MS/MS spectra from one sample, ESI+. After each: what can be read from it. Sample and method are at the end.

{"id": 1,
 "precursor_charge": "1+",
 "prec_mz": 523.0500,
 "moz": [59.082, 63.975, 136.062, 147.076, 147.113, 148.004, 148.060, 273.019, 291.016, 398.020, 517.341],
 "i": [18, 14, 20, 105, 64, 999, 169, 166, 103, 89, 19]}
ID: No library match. Formula: undetermined. Small ions: 148.060 C5H10NO4+, 147.113 C6H15N2O2+, 147.076 C5H11N2O3+. It comes off at 19 s.

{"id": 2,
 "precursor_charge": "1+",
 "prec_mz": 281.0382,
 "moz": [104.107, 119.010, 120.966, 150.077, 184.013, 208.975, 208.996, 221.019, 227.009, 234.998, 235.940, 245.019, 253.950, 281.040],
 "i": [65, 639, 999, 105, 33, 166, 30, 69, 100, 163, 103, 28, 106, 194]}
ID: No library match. Formula: undetermined. It comes off at 20 s.

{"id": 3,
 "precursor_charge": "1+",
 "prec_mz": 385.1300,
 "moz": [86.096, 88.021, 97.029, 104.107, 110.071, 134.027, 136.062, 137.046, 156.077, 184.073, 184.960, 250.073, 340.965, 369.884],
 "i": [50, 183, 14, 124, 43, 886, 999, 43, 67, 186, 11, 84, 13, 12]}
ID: [M+H]+ of C14H20N6O5S, probably S-adenosylhomocysteine, Nc1ncnc2c1ncn2C1OC(CSCCC(N)C(=O)O)C(O)C1O. Likely class: 5'-deoxyribonucleosides. It comes off at 21 s.
Peaks: 86.096 = C5H12N+; 88.021 = C3H6NS+; 104.107 = C5H14NO+; 110.071 = C5H8N3+; 134.027 = C4H8NO2S+ from *SCCC(N)C(=O)O; 136.062 = C5H6N5+ protonated adenine; 137.046 = C5H5N4O+; 156.077 = C6H10N3O2+; 250.073 = C9H16NO5S+ from *C1OC(CSCCC(N)C(=O)O)C(O)C1O
Possible structures for C14H20N6O5S [M+H]+ (probability): S-adenosylhomocysteine, Nc1ncnc2c1ncn2C1OC(CSCCC(N)C(=O)O)C(O)C1O: 0.90; none of these: 0.10

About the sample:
Species: Mus musculus
MS platform: Q Exactive
Study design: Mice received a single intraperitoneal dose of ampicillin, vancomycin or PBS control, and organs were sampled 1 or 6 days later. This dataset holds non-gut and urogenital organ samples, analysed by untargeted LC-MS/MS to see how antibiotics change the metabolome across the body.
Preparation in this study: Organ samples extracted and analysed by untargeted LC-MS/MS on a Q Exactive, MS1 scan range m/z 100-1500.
Material: heart
Sex: female
Data set: ABX 3D Mouse Plates 22-28
Accession: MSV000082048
